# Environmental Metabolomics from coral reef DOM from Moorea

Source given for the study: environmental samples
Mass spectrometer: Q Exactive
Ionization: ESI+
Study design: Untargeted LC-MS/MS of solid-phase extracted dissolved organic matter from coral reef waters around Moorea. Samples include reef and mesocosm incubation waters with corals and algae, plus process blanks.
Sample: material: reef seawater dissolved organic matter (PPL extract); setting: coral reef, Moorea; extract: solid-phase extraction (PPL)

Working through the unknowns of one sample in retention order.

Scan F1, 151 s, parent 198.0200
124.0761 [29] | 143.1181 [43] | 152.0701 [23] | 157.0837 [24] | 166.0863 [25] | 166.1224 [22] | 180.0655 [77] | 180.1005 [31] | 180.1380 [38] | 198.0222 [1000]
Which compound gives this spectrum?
Formula: undetermined. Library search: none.

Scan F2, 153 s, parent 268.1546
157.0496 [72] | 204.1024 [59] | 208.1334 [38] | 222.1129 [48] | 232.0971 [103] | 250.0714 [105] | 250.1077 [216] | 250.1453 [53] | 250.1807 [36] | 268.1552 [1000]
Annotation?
Ion formula C14H22NO4+; adduct and structure open.

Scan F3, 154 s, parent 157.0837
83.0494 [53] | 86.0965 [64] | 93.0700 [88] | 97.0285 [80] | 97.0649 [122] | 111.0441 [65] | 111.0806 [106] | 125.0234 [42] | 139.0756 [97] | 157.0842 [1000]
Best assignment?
Small ions: 111.0441 C6H7O2+, 97.0285 C5H5O2+, 83.0494 C5H7O+. Formula: undetermined. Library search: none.

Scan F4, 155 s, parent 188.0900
96.0444 [167] (C5H6NO+ loss of C3H8O3) | 100.0394 [255] (C4H6NO2+ loss of C4H8O2) | 114.0551 [123] (C5H8NO2+ loss of C3H6O2) | 118.0652 [237] | 142.0501 [254] (C6H8NO3+ loss of C2H6O) | 142.0864 [1000] (C7H12NO2+ loss of CH2O2) | 144.0810 [177] | 146.0603 [910] | 146.0810 [463] (C6H12NO3+ loss of C2H2O) | 170.0821 [220] (C8H12NO3+ loss of H2O)
Annotation?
Ion C8H14NO4+, likely [M+H]+ of C8H13NO4; structure open.

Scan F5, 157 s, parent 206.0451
121.1013 [31] | 129.0547 [38] | 132.0445 [55] (C8H6NO+ loss of C2H2O3) | 147.0637 [42] | 178.0500 [1000] (C9H8NO3+ loss of CO) | 188.1071 [89] | 189.0744 [78] | 206.0451 [897] (precursor)
Which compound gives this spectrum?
Tentatively xanthurenic acid, O=C(O)c1cc(O)c2cccc(O)c2n1 (C10H7NO4, [M+H]+).
Structure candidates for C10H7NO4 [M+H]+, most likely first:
xanthurenic acid, O=C(O)c1cc(O)c2cccc(O)c2n1 57%
6-hydroxykynurenic acid, O=C(O)c1cc(=O)c2cc(O)ccc2[nH]1 5%
other 38%

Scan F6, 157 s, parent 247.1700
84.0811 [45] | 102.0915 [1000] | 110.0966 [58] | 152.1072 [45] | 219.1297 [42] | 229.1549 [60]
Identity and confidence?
Small ions: 110.0966 C7H12N+. Formula: undetermined. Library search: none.

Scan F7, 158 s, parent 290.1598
107.0857 [925] (C8H11+) | 124.1122 [186] (C8H14N+) | 125.0963 [169] (C8H13O+) | 126.0551 [169] (C6H8NO2+) | 138.0551 [1000] (C7H8NO2+) | 144.0657 [201] (C6H10NO3+) | 152.1072 [237] (C9H14NO+) | 153.0912 [341] (C9H13O2+) | 168.0657 [179] | 170.1178 [973] (C9H16NO2+)
Best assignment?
Ion C13H24NO6+, likely [M+H]+ of C13H23NO6; structure open. A better scan would help confirm this.
Structure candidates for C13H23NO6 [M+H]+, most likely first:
CC(=O)NC1C(OC2CCCC2)OC(CO)C(O)C1O 30%
C=CCCCOC1OC(CO)C(O)C(O)C1NC(C)=O 14%
CCOC1OC2COC(C)(C)OC2C(O)C1NC(C)=O 4%
other 52%

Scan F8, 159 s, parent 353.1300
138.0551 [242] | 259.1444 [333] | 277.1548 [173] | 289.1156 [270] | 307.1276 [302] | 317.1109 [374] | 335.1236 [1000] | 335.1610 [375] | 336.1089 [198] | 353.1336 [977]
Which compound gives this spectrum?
Likely metal adduct ion.

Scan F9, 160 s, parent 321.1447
166.0863 [510] (C9H12NO2+) | 187.0876 [365] (C11H11N2O+) | 255.0764 [275] (C14H11N2O3+ loss of C2H10O2) | 263.1029 [482] (C13H15N2O4+ loss of C3H6O) | 273.0873 [507] (C14H13N2O4+ loss of C2H8O) | 277.1169 [294] | 287.1017 [438] | 291.0976 [846] (C14H15N2O5+ loss of C2H6) | 305.1129 [1000] (C15H17N2O5+ loss of CH4) | 305.1493 [773]
Annotation?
Tentative composition C16H21N2O5+. A better scan would help confirm this.

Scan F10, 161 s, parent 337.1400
180.1016 [68] (C10H14NO2+) | 273.1194 [71] | 291.1322 [116] | 301.1170 [96] | 305.1132 [92] (C15H17N2O5+ loss of CH4O) | 319.0914 [61] | 319.1285 [428] (C16H19N2O5+ loss of H2O) | 319.1663 [118] | 320.1094 [72] | 337.1399 [1000] (precursor)
Which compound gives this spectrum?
Tentative composition C16H21N2O6+.

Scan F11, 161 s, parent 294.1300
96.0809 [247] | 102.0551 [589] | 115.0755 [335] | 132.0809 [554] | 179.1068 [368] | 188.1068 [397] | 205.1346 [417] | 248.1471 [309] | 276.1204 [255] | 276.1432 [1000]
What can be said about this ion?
Precursor loses H2O to 276.1204. Small ions: 132.0809 C9H10N+, 115.0755 C6H11O2+, 102.0551 C4H8NO2+, 96.0809 C6H10N+. Formula: undetermined. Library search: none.

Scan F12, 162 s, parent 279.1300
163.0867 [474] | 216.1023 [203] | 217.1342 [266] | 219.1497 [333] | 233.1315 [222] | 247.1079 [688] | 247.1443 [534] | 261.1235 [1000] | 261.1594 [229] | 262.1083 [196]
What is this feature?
Formula: undetermined. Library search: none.

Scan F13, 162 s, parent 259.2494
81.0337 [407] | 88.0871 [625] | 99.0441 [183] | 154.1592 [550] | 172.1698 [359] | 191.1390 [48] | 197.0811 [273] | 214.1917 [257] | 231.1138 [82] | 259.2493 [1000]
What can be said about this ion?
Precursor loses C2H7N to 214.1917. Small ions: 172.1698 C10H22NO+, 154.1592 C10H20N+, 88.0871 C3H10N3+. Tentative formulas, best first: C13H31N4O+ (75% of fragment height). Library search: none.

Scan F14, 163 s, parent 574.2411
124.0871 [79] (C6H10N3+) | 154.0978 [165] (C7H12N3O+) | 213.1358 [47] (C9H17N4O2+) | 284.1720 [312] (C12H22N5O3+) | 395.2417 [46] | 419.2524 [128] (C19H31N8O3+) | 420.2361 [1000] | 437.2625 [827] (C19H33N8O4+) | 463.2418 [640] (C20H31N8O5+) | 494.2841 [476] (C21H36N9O5+ loss of SO3)
What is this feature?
Tentative composition C21H36N9O8S+.

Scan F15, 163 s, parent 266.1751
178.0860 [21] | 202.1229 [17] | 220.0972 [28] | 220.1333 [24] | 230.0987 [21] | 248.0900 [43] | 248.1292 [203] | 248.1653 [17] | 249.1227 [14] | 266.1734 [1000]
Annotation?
Precursor loses C2H6O to 220.1333. Formula: undetermined. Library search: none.

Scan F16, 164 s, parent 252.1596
188.1068 [56] (C12H14NO+ loss of C2H8O2) | 190.0864 [60] (C11H12NO2+ loss of C3H10O) | 190.1227 [40] (C12H16NO+ loss of C2H6O2) | 206.1176 [44] (C12H16NO2+ loss of C2H6O) | 208.0973 [54] (C11H14NO3+ loss of C3H8) | 216.1023 [52] | 234.0767 [44] | 234.1129 [124] | 234.1493 [24] (C14H20NO2+ loss of H2O) | 252.1599 [1000] (precursor)
Best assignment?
Tentative composition C14H22NO3+.

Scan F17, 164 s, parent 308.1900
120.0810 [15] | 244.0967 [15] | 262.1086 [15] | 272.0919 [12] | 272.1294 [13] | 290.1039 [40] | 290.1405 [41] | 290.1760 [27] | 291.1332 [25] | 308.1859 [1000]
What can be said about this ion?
Small ions: 120.0810 C8H10N+. Often a marker: 120.0810 (phenylalanine immonium); isomers are possible. Formula: undetermined. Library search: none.

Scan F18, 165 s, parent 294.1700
96.0809 [30] (C6H10N+) | 102.0551 [23] (C4H8NO2+) | 175.1118 [18] (C12H15O+) | 179.1067 [31] (C11H15O2+) | 230.1546 [29] (C15H20NO+ loss of CH2O2 + H2O) | 232.1337 [17] (C14H18NO2+ loss of C2H6O2) | 248.1651 [23] (C15H22NO2+ loss of CH2O2) | 276.1237 [55] | 276.1599 [53] (C16H22NO3+ loss of H2O) | 294.1703 [1000] (precursor)
Best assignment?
Ion formula C16H24NO4+; adduct and structure open.

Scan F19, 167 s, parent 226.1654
89.0599 [466] (C4H9O2+) | 103.0755 [1000] (C5H11O2+ from *CCOCCOC) | 133.0861 [297] (C6H13O3+ loss of C3H11NO2) | 147.1017 [126] (C7H15O3+ from *CCOCCOCCOC) | 152.0708 [43] | 154.0866 [47] | 165.1128 [38] | 208.0608 [258] | 208.0948 [61] | 209.1387 [515] (C9H21O5+ loss of NH3)
Best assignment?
[M+NH4]+ of C9H20O5, probably COCCOCCOCCOCCO. Likely class: Organooxygen compounds.
Structure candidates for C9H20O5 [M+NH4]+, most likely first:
COCCOCCOCCOCCO 70%
other 30%

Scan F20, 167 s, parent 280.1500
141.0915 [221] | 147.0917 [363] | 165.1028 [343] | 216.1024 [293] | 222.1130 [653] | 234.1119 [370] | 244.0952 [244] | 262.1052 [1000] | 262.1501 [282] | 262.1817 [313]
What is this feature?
Small ions: 165.1028 C9H13N2O+. Formula: undetermined. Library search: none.

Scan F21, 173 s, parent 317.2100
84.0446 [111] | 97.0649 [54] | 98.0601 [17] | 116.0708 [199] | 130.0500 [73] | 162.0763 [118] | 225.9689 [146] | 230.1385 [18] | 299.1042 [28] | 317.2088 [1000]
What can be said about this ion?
Small ions: 116.0708 C5H10NO2+, 98.0601 C5H8NO+, 97.0649 C6H9O+, 84.0446 C4H6NO+. Often a marker: 84.0446 (glutamate or glutamine fragment); isomers are possible. Formula: undetermined. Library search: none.

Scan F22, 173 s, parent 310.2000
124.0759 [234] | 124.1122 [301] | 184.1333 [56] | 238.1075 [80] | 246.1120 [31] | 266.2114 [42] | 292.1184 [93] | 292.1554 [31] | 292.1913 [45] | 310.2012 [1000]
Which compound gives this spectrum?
Small ions: 124.1122 C8H14N+, 124.0759 C7H10NO+. Formula: undetermined. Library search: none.

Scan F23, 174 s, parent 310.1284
124.0759 [208] (C7H10NO+) | 124.1123 [348] (C8H14N+) | 184.1334 [76] | 238.1076 [146] (C12H16NO4+ loss of C3H4O2) | 264.1242 [56] (C14H18NO4+ loss of CH2O2) | 274.1081 [47] (C15H16NO4+ loss of 2 H2O) | 292.1192 [129] (C15H18NO5+ loss of H2O) | 292.1557 [52] | 292.1911 [88] | 310.1288 [1000] (precursor)
What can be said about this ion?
Tentative composition C15H20NO6+. A better scan would help confirm this.

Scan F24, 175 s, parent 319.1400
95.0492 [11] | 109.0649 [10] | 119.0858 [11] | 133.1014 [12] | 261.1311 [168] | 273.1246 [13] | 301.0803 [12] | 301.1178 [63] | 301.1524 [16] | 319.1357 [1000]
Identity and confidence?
Small ions: 133.1014 C10H13+, 119.0858 C9H11+, 109.0649 C7H9O+, 95.0492 C6H7O+. Formula: undetermined. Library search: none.

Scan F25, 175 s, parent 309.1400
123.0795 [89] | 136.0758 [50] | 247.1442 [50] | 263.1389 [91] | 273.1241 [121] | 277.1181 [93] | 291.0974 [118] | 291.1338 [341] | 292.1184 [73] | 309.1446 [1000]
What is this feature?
Likely metal adduct ion.

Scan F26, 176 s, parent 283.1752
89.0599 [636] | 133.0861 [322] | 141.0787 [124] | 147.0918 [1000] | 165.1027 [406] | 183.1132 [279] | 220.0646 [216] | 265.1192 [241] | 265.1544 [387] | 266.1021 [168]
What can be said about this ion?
Small ions: 165.1027 C9H13N2O+, 147.0918 C9H11N2+, 133.0861 C6H13O3+, 89.0599 C4H9O2+. Often a marker: 133.0861 (polyethylene glycol unit), 89.0599 (polyethylene glycol unit); isomers are possible. Formula: undetermined. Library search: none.

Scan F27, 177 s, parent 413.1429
120.0657 [172] (C4H10NO3+ from *NC(C(=O)O)C(C)O) | 136.0620 [1000] (C5H6N5+ protonated adenine) | 162.0414 [835] (C6H4N5O+) | 281.0995 [706] (C10H13N6O4+ from *n1cnc2c(NC(=O)NC(C(=O)O)C(C)O)ncnc21)
Which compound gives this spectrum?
[M+H]+ of C15H20N6O8, probably N6-Threonylcarbamoyladenosine, CC(O)C(NC(=O)Nc1ncnc2c1ncn2C1OC(CO)C(O)C1O)C(=O)O.
Structure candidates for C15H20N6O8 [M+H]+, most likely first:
N6-Threonylcarbamoyladenosine, CC(O)C(NC(=O)Nc1ncnc2c1ncn2C1OC(CO)C(O)C1O)C(=O)O 76%
other 24%

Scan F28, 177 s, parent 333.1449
97.0650 [43] (C6H9O+) | 99.0443 [44] (C5H7O2+) | 229.1345 [56] (C14H17N2O+) | 273.1250 [63] | 287.1367 [43] | 289.1548 [70] (C16H21N2O3+ loss of CO2) | 301.1183 [464] (C16H17N2O4+ loss of CH4O) | 315.0957 [66] | 315.1340 [131] (C17H19N2O4+ loss of H2O) | 333.1450 [1000] (precursor)
Best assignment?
Tentative composition C17H21N2O5+. A better scan would help confirm this.

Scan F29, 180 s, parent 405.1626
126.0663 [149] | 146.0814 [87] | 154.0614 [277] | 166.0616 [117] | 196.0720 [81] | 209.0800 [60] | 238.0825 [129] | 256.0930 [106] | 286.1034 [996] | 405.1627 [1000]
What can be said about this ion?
Small ions: 154.0614 C6H8N3O2+, 146.0814 C6H12NO3+, 126.0663 C5H8N3O+. Tentative formulas, best first: C15H25N4O9+ (100% of fragment height). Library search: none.

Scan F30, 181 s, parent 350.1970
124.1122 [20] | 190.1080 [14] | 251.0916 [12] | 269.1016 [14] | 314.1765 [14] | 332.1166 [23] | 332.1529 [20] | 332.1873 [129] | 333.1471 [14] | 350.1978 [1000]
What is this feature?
Tentative composition C19H28NO5+.
